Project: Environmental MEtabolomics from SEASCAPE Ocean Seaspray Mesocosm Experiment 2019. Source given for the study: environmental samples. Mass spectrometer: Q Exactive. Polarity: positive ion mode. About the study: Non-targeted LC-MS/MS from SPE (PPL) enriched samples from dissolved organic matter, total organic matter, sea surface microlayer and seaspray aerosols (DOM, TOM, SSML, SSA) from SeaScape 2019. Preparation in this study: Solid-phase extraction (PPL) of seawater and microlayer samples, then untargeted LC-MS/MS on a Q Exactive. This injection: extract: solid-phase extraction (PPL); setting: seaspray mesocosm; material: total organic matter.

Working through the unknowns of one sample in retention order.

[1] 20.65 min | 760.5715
- 60.0805 5 = C3H10N+
- 71.0858 6 = C5H11+
- 72.0808 8 = C4H10N+
- 79.0546 8 = C6H7+
- 81.0702 5 = C6H9+
- 86.0970 7 = C5H12N+
- 91.0544 12 = C7H7+
- 93.0705 6 = C7H9+
- 95.0852 12 = C7H11+
- 104.1069 100 = C5H14NO+
- 105.0704 8 = C8H9+
- 107.0860 6 = C8H11+
- 117.0708 4 = C9H9+
- 119.0864 9 = C9H11+
- 132.1021 30 = C6H14NO2+
- 133.1011 6 = C10H13+
- 160.0975 8 = C7H14NO3+
- 161.1324 6 = C12H17+
- 178.1080 6 = C7H16NO4+
- 184.0738 16 = C9H12O4+•
- 192.1233 25 = C8H18NO4+
- 232.1551 4 = C11H22NO4+
- 301.7993 5
- 313.2742 11 = C19H37O3+
- 486.3794 32 = C27H52NO6+
- 487.3957 8
- 504.3487 14
-> Likely formula C45H77NO8 ([M+H]+, ion C45H78NO8+).

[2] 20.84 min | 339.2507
- 81.0697 1 = C6H9+
- 83.0850 1 = C6H11+
- 91.0369 1
- 95.0849 2 = C7H11+
- 97.1010 1 = C7H13+
- 107.0848 1 = C8H11+
- 109.1007 1 = C8H13+
- 121.1011 2 = C9H13+
- 133.1012 1 = C10H13+
- 135.1162 2 = C10H15+
- 149.1316 1 = C11H17+
- 157.1013 1
- 169.1022 1
- 182.8400 1
- 265.1591 1
- 324.1507 1
- 337.2173 1
- 339.2501 100 = C18H36NaO4+ (precursor)
-> Best ion formula, uncertain: C18H36NaO4+.
Structure candidates for C18H36O4 [M+Na]+, most likely first: 9,10-Dihydroxystearic acid, CCCCCCCCC(O)C(O)CCCCCCCC(=O)O: 39% | something else: 61%

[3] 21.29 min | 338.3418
- 57.0698 17 = C4H9+
- 69.0698 50 = C5H9+
- 71.0854 33 = C5H11+
- 81.0697 45 = C6H9+
- 83.0854 86 = C6H11+
- 85.1010 24 = C6H13+
- 86.0598 12 = C4H8NO+
- 93.0697 16 = C7H9+
- 95.0855 51 = C7H11+
- 97.0647 25 = C6H9O+
- 97.1011 100 = C7H13+
- 100.0755 36 = C5H10NO+
- 107.0857 24 = C8H11+
- 109.1011 40 = C8H13+
- 111.0805 31 = C7H11O+
- 111.1167 50 = C8H15+
- 114.0914 49 = C6H12NO+
- 121.1012 50 = C9H13+
- 123.1169 26 = C9H15+
- 125.0962 25 = C8H13O+
- 125.1322 13 = C9H17+
- 128.1072 30 = C7H14NO+
- 135.1169 62 = C10H15+
- 139.1119 17 = C9H15O+
- 142.1227 19 = C8H16NO+
- 149.1327 44 = C11H17+
- 153.1267 13 = C10H17O+
- 156.1383 16 = C9H18NO+
- 163.1483 32 = C12H19+
- 167.1434 16 = C11H19O+
- 177.1632 15 = C13H21+
- 191.1784 12
- 219.2105 12
- 303.3045 48 = C22H39+ (loss of H2O + NH3)
- 321.3155 35 = C22H41O+ (loss of NH3)
- 338.3417 52 = C22H44NO+ (precursor)
-> Likely formula C22H43NO ([M+H]+, ion C22H44NO+).

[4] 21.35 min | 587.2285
- 455.2233 23 = C31H27N4+
- 456.2313 17 = C33H30NO+
- 481.2024 15
- 482.2101 31
- 483.1596 5
- 483.2186 85 = C32H27N4O+
- 484.2252 45 = C32H28N4O+•
- 485.2338 6 = C32H29N4O+
- 487.2128 14 = C31H27N4O2+
- 496.1899 12 = C34H26NO3+ (loss of CH5N3O2)
- 499.2127 13 = C32H27N4O2+ (loss of C3H4O3)
- 500.2213 18 = C34H30NO3+ (loss of CHN3O2)
- 501.2299 7
- 511.1187 5
- 511.1505 6
- 511.2135 100 = C33H27N4O2+ (loss of C2H4O3)
- 512.2181 26
- 513.2059 6
- 514.2493 4
- 527.2087 56 = C33H27N4O3+ (loss of C2H4O2)
- 528.2134 19
- 543.2397 41 = C34H31N4O3+ (loss of CO2)
- 544.2451 12
-> Best ion formula, uncertain: C35H31N4O5+. A better scan would help confirm this.
Structure candidates for C35H30N4O5 [M+H]+, most likely first: C=CC1=C(C)c2cc3[nH]c(c(C=CC(=O)O)c3C)c3c4nc(cc5[nH]c(cc1n2)c(C)c5C=C)C(C)=C4C(=O)C3C(=O)OC: 27% | something else: 73%

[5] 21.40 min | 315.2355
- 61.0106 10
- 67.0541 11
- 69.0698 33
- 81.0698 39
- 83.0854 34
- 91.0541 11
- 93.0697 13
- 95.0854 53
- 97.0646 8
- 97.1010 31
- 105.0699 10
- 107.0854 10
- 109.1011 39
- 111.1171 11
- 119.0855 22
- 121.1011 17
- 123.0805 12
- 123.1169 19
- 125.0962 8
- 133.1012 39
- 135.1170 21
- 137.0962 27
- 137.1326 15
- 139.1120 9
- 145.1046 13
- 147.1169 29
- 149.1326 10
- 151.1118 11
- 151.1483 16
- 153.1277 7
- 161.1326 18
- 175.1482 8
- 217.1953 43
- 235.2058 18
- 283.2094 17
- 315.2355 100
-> Precursor loses CH4O to 283.2094. Formula candidates: C18H35O2S+ 0.89. If C18H35O2S+: assigned ions: 283.2094 C17H31OS+, 235.2058 C16H27O+, 217.1953 C16H25+, 161.1326 C12H17+, 153.1277 C10H17O+, 151.1483 C11H19+, 151.1118 C10H15O+, 149.1326 C11H17+, 147.1169 C11H15+, 145.1046 C8H17S+, 139.1120 C9H15O+, 137.1326 C10H17+, 137.0962 C9H13O+, 135.1170 C10H15+, 133.1012 C10H13+, 125.0962 C8H13O+, 123.1169 C9H15+, 123.0805 C8H11O+, 121.1011 C9H13+, 119.0855 C9H11+, 111.1171 C8H15+, 109.1011 C8H13+, 107.0854 C8H11+, 105.0699 C8H9+, 97.1010 C7H13+, 97.0646 C6H9O+, 95.0854 C7H11+, 93.0697 C7H9+, 91.0541 C7H7+, 83.0854 C6H11+, 81.0698 C6H9+, 69.0698 C5H9+, 67.0541 C5H7+, 61.0106 C2H5S+. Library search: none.

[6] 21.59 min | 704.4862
- 57.0692 7 = C4H9+
- 67.0538 10 = C5H7+
- 69.0696 6 = C5H9+
- 71.0854 21 = C5H11+
- 81.0697 33 = C6H9+
- 83.0853 10 = C6H11+
- 85.1009 11 = C6H13+
- 93.0700 8 = C7H9+
- 95.0854 54 = C7H11+
- 97.1007 6 = C7H13+
- 99.0801 21 = C6H11O+
- 107.0852 11 = C8H11+
- 109.1011 38 = C8H13+
- 121.1010 10 = C9H13+
- 123.1168 16 = C9H15+
- 127.1117 25 = C8H15O+
- 133.1011 6 = C10H13+
- 135.1171 20 = C10H15+
- 141.0911 100 = C8H13O2+
- 153.1278 23 = C10H17O+
- 184.0734 26 = C5H15NO4P+
- 195.1379 7 = C12H19O2+
- 205.1943 6 = C15H25+
- 215.1779 6
- 223.2049 9 = C15H27O+
- 233.1895 8 = C16H25O+
- 236.1496 30 = C10H22NO5+
- 239.2366 6 = C16H31O+
- 251.2004 68 = C16H27O2+
- 282.2794 9 = C18H36NO+
- 294.2426 15 = C18H32NO2+
- 313.2740 18 = C19H37O3+
- 325.2389 10
- 470.3577 8
- 496.3737 6
- 563.4845 11
-> Best ion formula, uncertain: C37H71NO9P+.

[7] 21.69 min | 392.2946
- 173.1202 7
- 280.1700 78 = C19H22NO+
- 281.1733 17
- 335.2245 5
- 336.2325 83 = C23H30NO+ (loss of C4H8)
- 337.2359 22
- 392.2953 100 = C27H38NO+ (precursor)
-> Likely formula C27H37NO ([M+H]+, ion C27H38NO+).

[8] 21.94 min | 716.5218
- 60.0862 7
- 67.0537 22 = C5H7+
- 69.0696 38 = C5H9+
- 71.0852 7 = C5H11+
- 79.0537 14 = C6H7+
- 81.0698 72 = C6H9+
- 83.0854 45 = C6H11+
- 85.1010 9 = C6H13+
- 93.0694 19 = C7H9+
- 95.0854 100 = C7H11+
- 97.1011 44 = C7H13+
- 107.0851 22 = C8H11+
- 109.1012 47 = C8H13+
- 111.1167 28 = C8H15+
- 121.1012 51 = C9H13+
- 123.1167 25 = C9H15+
- 131.0847 7 = C10H11+
- 135.1169 67 = C10H15+
- 137.1321 15 = C10H17+
- 149.1326 32 = C11H17+
- 163.1476 13 = C12H19+
- 219.2099 12 = C16H27+
- 237.2216 32 = C16H29O+
- 247.2422 12 = C18H31+
- 265.2523 20 = C18H33O+
- 280.2639 33 = C18H34NO+
- 290.2159 9
- 308.2966 13
- 311.2592 18
- 339.2917 23 = C24H37N+•
- 407.9697 7
- 416.0262 6
- 480.8270 7
- 575.5029 26 = C37H67O4+
- 625.1923 6
- 714.2356 7
-> Likely formula C39H74NO8P ([M+H]+, ion C39H75NO8P+).

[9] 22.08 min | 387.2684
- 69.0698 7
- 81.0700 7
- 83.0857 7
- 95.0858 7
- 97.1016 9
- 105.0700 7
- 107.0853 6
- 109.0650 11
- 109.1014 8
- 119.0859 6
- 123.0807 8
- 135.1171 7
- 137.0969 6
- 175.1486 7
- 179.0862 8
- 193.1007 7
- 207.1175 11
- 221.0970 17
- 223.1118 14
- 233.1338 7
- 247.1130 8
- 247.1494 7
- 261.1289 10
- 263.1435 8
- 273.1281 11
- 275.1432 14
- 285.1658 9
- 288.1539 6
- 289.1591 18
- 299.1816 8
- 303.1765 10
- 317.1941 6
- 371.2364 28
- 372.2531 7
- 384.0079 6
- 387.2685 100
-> Small ions: 135.1171 C10H15+, 123.0807 C8H11O+, 119.0859 C9H11+, 109.1014 C8H13+, 109.0650 C7H9O+, 107.0853 C8H11+, 105.0700 C8H9+, 97.1016 C7H13+, 95.0858 C7H11+, 83.0857 C6H11+, 81.0700 C6H9+, 69.0698 C5H9+. No confident formula. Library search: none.

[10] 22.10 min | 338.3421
- 55.0542 15 = C4H7+
- 57.0699 26 = C4H9+
- 67.0543 15 = C5H7+
- 69.0697 47 = C5H9+
- 71.0855 24 = C5H11+
- 81.0696 42 = C6H9+
- 83.0852 70 = C6H11+
- 85.1017 23 = C6H13+
- 95.0855 60 = C7H11+
- 97.0654 28 = C6H9O+
- 97.1012 100 = C7H13+
- 100.0762 20 = C5H10NO+
- 107.0861 25 = C8H11+
- 109.1009 46 = C8H13+
- 111.0803 36 = C7H11O+
- 111.1167 41 = C8H15+
- 114.0911 41 = C6H12NO+
- 121.1009 46 = C9H13+
- 123.1173 20 = C9H15+
- 125.0970 27 = C8H13O+
- 125.1335 18
- 128.1076 22 = C7H14NO+
- 135.1169 75 = C10H15+
- 139.1125 28 = C9H15O+
- 142.1228 10 = C8H16NO+
- 149.1325 51 = C11H17+
- 153.1280 27 = C10H17O+
- 163.1482 41 = C12H19+
- 167.9788 10
- 177.1641 17 = C13H21+
- 191.1819 14
- 254.2508 11
- 256.2639 75 = C16H34NO+ (loss of C6H10)
- 303.3055 48 = C22H39+ (loss of H2O + NH3)
- 321.3198 27
- 338.3427 94 = C22H44NO+ (precursor)
-> Likely formula C22H43NO ([M+H]+, ion C22H44NO+).

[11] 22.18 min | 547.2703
- 81.0697 1 = C6H9+
- 95.0854 1 = C7H11+
- 447.1899 1
- 452.2256 1
- 460.2662 2
- 461.1943 3
- 462.2137 2
- 473.1940 5
- 475.2122 5 = C30H27N4O2+ (loss of C4H8O)
- 476.2296 7
- 476.2833 3
- 487.2539 10
- 488.2668 5
- 489.2426 1
- 491.2432 4 = C31H31N4O2+ (loss of C3H4O)
- 504.1912 1
- 504.2522 14
- 505.2662 1
- 515.2443 7 = C33H31N4O2+ (loss of CH4O)
- 516.2515 14 = C33H32N4O2+•
- 517.2599 7 = C33H33N4O2+ (loss of CH2O)
- 519.2766 12 = C33H35N4O2+ (loss of CO)
- 520.2905 2
- 532.2473 7 = C33H32N4O3+•
- 543.0921 1
- 547.2703 100 = C34H35N4O3+ (precursor)
-> Best ion formula, uncertain: C34H35N4O3+.
Structure candidates for C34H34N4O3 [M+H]+, most likely first: C=CC1=C(C)C2=NC1=CC1=NC(=CC3=C(C)C4=C(O)C5(OC)C(=O)CCC6C(=C5C4=N3)NC(=C2)C6C)C(CC)=C1C: 26% | C=CC1=C(C)C2=NC1=CC1=NC(=CC3=C(C)C4=C(O)C5(O)C(=O)CCC6C(=C5C4=N3)NC(=C2)C6(C)C)C(CC)=C1C: 12% | something else: 62%

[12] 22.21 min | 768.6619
- 69.0695 4 = C5H9+
- 83.0853 10 = C6H11+
- 97.1011 13 = C7H13+
- 111.1162 4 = C8H15+
- 124.0391 5 = C6H6NO2+
- 126.0550 40 = C6H8NO2+
- 348.3263 8 = C23H42NO+
- 358.3110 8 = C24H40NO+
- 376.3213 100 = C24H42NO2+
- 377.3237 10
-> Best ion formula, uncertain: C48H86N3O4+.

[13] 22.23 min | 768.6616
- 69.0699 4 = C5H9+
- 83.0855 9 = C6H11+
- 97.1011 8 = C7H13+
- 111.1168 5 = C8H15+
- 126.0550 41 = C6H8NO2+
- 348.3267 9 = C23H42NO+
- 358.3101 9 = C24H40NO+
- 376.2798 5
- 376.3211 100 = C24H42NO2+
- 377.3254 9
-> Best ion formula, uncertain: C48H86N3O4+.

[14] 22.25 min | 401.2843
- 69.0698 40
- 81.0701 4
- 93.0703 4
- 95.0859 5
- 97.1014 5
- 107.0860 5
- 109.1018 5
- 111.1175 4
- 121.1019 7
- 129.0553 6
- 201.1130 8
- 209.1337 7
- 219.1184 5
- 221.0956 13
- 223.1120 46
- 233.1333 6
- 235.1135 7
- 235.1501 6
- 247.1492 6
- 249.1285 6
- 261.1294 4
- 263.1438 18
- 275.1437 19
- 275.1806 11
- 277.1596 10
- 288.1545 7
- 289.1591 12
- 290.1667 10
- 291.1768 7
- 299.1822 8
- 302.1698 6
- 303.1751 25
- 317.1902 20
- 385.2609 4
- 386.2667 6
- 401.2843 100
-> Formula candidates: C29H37O+ 0.84. If C29H37O+: fragment formulas: 317.1902 C23H25O+, 303.1751 C22H23O+, 289.1591 C21H21O+, 277.1596 C20H21O+, 275.1437 C20H19O+, 263.1438 C19H19O+, 233.1333 C18H17+, 223.1120 C16H15O+, 221.0956 C16H13O+, 121.1019 C9H13+, 111.1175 C8H15+, 109.1018 C8H13+, 107.0860 C8H11+, 97.1014 C7H13+, 95.0859 C7H11+, 93.0703 C7H9+, 81.0701 C6H9+, 69.0698 C5H9+. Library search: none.

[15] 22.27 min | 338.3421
- 57.0697 19 = C4H9+
- 69.0697 52 = C5H9+
- 71.0854 33 = C5H11+
- 81.0697 47 = C6H9+
- 83.0854 85 = C6H11+
- 85.1011 27 = C6H13+
- 86.0600 15 = C4H8NO+
- 93.0697 18 = C7H9+
- 95.0853 57 = C7H11+
- 97.0647 27 = C6H9O+
- 97.1011 100 = C7H13+
- 100.0756 33 = C5H10NO+
- 107.0853 26 = C8H11+
- 109.1010 39 = C8H13+
- 111.0803 30 = C7H11O+
- 111.1167 43 = C8H15+
- 114.0913 52 = C6H12NO+
- 121.1012 49 = C9H13+
- 123.1170 28 = C9H15+
- 125.0959 27 = C8H13O+
- 125.1326 13 = C9H17+
- 128.1071 33 = C7H14NO+
- 135.1169 58 = C10H15+
- 137.1338 12
- 139.1121 20 = C9H15O+
- 142.1227 21 = C8H16NO+
- 149.1327 55 = C11H17+
- 153.1274 15 = C10H17O+
- 156.1383 13 = C9H18NO+
- 163.1481 30 = C12H19+
- 177.1645 17 = C13H21+
- 191.1797 12
- 205.1944 12
- 303.3049 45 = C22H39+ (loss of H2O + NH3)
- 321.3156 39 = C22H41O+ (loss of NH3)
- 338.3422 53 = C22H44NO+ (precursor)
-> Likely formula C22H43NO ([M+H]+, ion C22H44NO+).

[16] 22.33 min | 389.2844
- 69.0698 3 = C5H9+
- 83.0855 9 = C6H11+
- 95.0855 6 = C7H11+
- 97.1012 3 = C7H13+
- 107.0858 5 = C8H11+
- 109.0647 6 = C7H9O+
- 109.1011 5 = C8H13+
- 119.0855 4 = C9H11+
- 123.0808 7 = C8H11O+
- 135.1171 3 = C10H15+
- 151.1482 3 = C11H19+
- 175.1483 5 = C13H19+
- 181.1016 8 = C14H13+
- 193.1013 3 = C15H13+
- 195.1174 5 = C15H15+
- 207.1168 4 = C16H15+
- 209.1326 7 = C16H17+
- 221.1332 3 = C17H17+
- 223.1125 14 = C16H15O+
- 235.1131 4
- 235.1485 6 = C18H19+
- 247.1491 3 = C19H19+
- 249.1275 6 = C18H17O+
- 263.1432 9 = C19H19O+
- 263.1813 4
- 265.1591 7 = C19H21O+
- 275.1431 6 = C20H19O+
- 277.1600 4
- 287.1804 7 = C22H23+
- 290.1673 6 = C21H22O+•
- 291.1755 6
- 301.1971 5
- 305.1923 4
- 361.2547 5
- 374.2610 21 = C27H34O+•
- 389.2854 100 = C28H37O+ (precursor)
-> Best ion formula, uncertain: C28H37O+. This ion alone may not settle the call.
